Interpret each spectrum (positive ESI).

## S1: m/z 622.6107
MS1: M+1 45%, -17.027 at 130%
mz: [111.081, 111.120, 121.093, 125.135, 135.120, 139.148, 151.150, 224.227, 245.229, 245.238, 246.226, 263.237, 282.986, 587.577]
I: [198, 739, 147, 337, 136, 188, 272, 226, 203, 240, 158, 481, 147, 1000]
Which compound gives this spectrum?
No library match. No formula scored well. Losses from the precursor: H2O + NH3 to 587.577. Small ions: 139.148 C10H19+, 111.081 C7H11O+. tR 6.7 min. CE 20.

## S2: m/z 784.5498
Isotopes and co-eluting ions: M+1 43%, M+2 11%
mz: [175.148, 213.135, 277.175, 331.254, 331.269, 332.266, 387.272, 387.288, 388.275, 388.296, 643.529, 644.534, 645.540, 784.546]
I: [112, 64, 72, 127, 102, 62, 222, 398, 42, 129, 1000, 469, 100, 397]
assignment: ["C13H19+", null, null, null, null, null, "C21H39O6+", "C25H39O3+", null, "C21H43NO3P+", "C41H71O5+ loss of C2H8NO4P", null, null, "C43H79NO9P+ precursor"]
Identity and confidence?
C43H79NO9P+; most likely C43H78NO9P as [M+H]+. No structure assigned. Likely class: Glycerophospholipids. Confidence 0.75. tR 3.2 min. CE 20.

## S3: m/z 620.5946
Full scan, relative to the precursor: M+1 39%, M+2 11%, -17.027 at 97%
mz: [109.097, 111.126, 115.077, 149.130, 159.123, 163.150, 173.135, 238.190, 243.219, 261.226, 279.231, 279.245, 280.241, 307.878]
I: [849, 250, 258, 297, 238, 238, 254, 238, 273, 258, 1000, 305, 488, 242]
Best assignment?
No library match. No formula scored well. Small ions: 159.123 C6H15N4O+. tR 6.3 min. CE 20.

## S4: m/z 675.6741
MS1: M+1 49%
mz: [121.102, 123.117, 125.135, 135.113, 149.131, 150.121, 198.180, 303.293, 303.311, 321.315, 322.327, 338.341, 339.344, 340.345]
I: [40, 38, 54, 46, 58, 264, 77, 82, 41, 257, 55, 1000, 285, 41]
assignment: [null, null, null, "C5H15N2O2+", null, null, null, null, null, "C22H41O+", null, "C22H44NO+", null, null]
Best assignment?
The ion is C44H87N2O2+. This scan alone may not settle the call. Confidence 0.95. tR 3.3 min. CE 20.

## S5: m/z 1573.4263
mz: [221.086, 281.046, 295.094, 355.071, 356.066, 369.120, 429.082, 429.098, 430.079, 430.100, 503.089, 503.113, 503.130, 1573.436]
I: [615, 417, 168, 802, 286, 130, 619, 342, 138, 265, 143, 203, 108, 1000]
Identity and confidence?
Likely siloxane background ion. This scan alone may not settle the call. Confidence 0.93. tR 10.2 min. CE 20.

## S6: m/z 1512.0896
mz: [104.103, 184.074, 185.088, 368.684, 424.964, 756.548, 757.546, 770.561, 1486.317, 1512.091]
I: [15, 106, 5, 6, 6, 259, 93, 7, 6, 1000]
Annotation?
Tentative composition C84H157N2O16P2+. Another ion of the same compound would help confirm this. tR 3.9 min. CE 20.

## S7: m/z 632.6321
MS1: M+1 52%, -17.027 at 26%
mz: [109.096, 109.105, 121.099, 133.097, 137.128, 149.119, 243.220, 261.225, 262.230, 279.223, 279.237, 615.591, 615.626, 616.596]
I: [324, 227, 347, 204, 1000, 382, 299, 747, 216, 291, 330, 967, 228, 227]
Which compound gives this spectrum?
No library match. No formula scored well. tR 8.6 min. CE 20.

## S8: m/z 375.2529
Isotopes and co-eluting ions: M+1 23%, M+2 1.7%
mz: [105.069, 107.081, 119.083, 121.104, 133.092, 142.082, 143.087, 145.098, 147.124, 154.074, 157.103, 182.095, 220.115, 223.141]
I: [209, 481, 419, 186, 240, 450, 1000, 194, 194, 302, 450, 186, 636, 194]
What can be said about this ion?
The ion is C21H36NaO4+. Another ion of the same compound would help confirm this. Much of the strong signal is not assigned to this ion. tR 2.0 min. CE 20.

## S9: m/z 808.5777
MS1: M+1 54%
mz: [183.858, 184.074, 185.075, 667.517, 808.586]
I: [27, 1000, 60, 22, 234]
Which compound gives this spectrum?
[M+H]+ of C42H82NO11P; a weak lead is CCCCCCCCCCCCCCCC(=O)OCC(COP(=O)([O-])OCC[N+](C)(C)C)OC(=O)CCCCCCCC1OOC(CCCCCCCC)O1 or something close to it. Likely class: Glycerophospholipids. Confidence 0.52. tR 4.1 min. CE 20.

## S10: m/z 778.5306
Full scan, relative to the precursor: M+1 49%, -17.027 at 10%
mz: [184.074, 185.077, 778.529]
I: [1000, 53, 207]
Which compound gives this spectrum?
Tentative composition C44H77NO8P+. Confidence 0.67. tR 3.6 min. CE 20.

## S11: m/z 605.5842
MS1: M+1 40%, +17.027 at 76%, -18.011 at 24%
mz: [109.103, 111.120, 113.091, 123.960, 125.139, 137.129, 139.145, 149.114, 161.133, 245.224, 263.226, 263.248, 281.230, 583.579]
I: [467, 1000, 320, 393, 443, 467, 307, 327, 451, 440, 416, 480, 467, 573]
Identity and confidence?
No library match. No formula scored well. Small ions: 161.133 C12H17+, 109.103 C8H13+. tR 6.6 min. CE 20.

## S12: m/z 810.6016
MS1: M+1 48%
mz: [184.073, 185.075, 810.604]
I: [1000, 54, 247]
assignment: ["C5H15NO4P+", null, "C46H85NO8P+ precursor"]
Which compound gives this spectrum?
C46H85NO8P+; most likely C46H84NO8P as [M+H]+. No structure assigned. Likely class: Glycerophospholipids. Confidence 0.81. tR 4.4 min. CE 20.

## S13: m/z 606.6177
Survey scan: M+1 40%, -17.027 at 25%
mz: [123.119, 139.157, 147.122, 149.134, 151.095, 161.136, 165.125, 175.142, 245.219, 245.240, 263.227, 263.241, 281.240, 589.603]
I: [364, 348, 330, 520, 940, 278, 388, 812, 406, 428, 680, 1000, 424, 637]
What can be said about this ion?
Tentative composition C40H80NO2+. Much of the strong signal is not assigned to this ion. tR 8.4 min. CE 20.

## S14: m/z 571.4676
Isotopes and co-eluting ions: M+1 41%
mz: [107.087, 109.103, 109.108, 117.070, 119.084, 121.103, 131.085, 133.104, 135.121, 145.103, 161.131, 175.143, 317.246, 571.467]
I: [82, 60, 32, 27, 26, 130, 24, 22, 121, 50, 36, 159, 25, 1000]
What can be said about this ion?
Tentative composition C37H63O4+. This scan alone may not settle the call. tR 3.6 min. CE 20.

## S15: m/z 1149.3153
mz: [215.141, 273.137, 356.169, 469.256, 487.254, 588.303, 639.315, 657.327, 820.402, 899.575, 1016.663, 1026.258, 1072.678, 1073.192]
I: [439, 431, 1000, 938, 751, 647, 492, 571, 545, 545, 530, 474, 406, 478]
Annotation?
Likely multiply charged ion. Another ion of the same compound would help confirm this. Confidence 0.90. The spectrum may be mixed. tR 2.5 min. CE 20.

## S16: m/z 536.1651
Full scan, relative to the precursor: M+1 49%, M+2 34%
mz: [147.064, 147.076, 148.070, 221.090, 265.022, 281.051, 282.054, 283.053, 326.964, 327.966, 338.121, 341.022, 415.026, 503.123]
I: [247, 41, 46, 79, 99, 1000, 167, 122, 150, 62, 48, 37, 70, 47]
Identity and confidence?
Likely siloxane background ion. Confidence 0.95. tR 4.4 min. CE 20.

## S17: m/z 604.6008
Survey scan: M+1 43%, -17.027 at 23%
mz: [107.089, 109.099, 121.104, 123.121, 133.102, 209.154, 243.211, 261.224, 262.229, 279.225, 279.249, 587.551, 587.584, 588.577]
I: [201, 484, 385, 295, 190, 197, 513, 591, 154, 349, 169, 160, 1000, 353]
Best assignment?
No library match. No formula scored well. Small ions: 133.102 C10H13+. tR 8.1 min. CE 20.

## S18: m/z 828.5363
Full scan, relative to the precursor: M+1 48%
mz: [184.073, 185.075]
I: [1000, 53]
assignment: ["C5H15NO4P+", null]
What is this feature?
Tentative composition C44H79NO11P+. Confidence 0.54. tR 2.6 min. CE 20.
Ranked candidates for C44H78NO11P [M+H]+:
  CCCCCC=CCC1C(=CC2OC2CCCC(=O)OC(COC(=O)CCCCCCCCCCCCCCC)COP(=O)([O-])OCC[N+](C)(C)C)C(=O)CC1O, p=0.21
  CCCCCCC=CCCCCCCCC(=O)OC(COC(=O)CCCC=CCC1C(=O)CC(O)C1C=CC(O)CCCCC)COP(=O)([O-])OCC[N+](C)(C)C, p=0.04
  CCCCCCC=CCCCCCCCC(=O)OCC(COP(=O)([O-])OCC[N+](C)(C)C)OC(=O)CCCC=CCC1C(O)CC(=O)C1C=CC(O)CCCCC, p=0.03
  something else, p=0.72

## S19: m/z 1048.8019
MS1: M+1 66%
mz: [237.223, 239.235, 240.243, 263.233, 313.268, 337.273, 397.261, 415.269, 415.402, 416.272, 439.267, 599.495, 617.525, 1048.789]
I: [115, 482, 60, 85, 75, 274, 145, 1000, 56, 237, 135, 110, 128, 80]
assignment: ["C16H29O+", "C16H31O+", null, null, null, "C21H37O3+", null, "C22H39O7+", null, null, "C24H39O7+", null, null, null]
What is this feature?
C61H110NO12+; most likely C61H106O12 as [M+NH4]+. No structure assigned. This scan alone may not settle the call. Confidence 0.87. tR 6.2 min. CE 20.
Ranked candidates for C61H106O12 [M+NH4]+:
  CCCCCC=CCC=CCCCCCCCC(=O)OCC(COC1OC(C(=O)O)C(O)C(O)C1OC(=O)CCCCCCCC=CCC=CCCCCC)OC(=O)CCCCCCCCCCCCCCC, p=0.12
  CCCCCC=CCC=CCCCCCCCC(=O)OCC(COC1OC(C(=O)O)C(O)C(O)C1OC(=O)CCCCCCCCCCCCCCC)OC(=O)CCCCCCCC=CCC=CCCCCC, p=0.05
  something else, p=0.83

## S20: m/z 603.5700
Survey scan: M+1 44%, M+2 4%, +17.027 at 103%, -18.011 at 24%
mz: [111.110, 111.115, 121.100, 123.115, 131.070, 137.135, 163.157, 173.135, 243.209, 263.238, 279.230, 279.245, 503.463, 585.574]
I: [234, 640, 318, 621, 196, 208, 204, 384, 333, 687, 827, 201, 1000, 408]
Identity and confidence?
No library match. No formula scored well. tR 6.4 min. CE 20.

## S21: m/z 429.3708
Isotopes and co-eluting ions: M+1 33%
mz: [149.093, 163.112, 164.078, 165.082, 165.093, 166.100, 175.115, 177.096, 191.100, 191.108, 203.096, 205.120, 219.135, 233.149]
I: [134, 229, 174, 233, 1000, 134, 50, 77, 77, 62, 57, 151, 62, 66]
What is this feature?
The ion is C29H49O2+. Much of the strong signal is not assigned to this ion. tR 5.4 min. CE 20.

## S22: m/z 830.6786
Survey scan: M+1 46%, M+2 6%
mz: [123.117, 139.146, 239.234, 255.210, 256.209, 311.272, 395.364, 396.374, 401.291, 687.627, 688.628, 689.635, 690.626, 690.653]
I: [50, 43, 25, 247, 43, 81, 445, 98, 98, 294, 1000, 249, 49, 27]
assignment: ["C9H15+", null, null, "C19H27+", null, "C23H35+", null, null, "C22H41O6+", "C45H83O4+ loss of C6H9NO3", "C44H82NO4+ loss of C7H10O3", "C41H85O7+ loss of C10H7N", "C40H84NO7+ loss of C11H8", null]
Best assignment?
Tentative composition C51H92NO7+. Likely class: Steroids and steroid derivatives. This scan alone may not settle the call. Confidence 0.87. tR 6.0 min. CE 20.

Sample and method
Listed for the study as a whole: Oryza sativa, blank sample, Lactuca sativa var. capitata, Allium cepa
Mass spectrometer: Waters Xevo G2 Q-Tof
Run details: growth med: soil (promix and vermiculite); tissue: leaf, stem; organism: Lactuca sativa var. crispa
Dataset: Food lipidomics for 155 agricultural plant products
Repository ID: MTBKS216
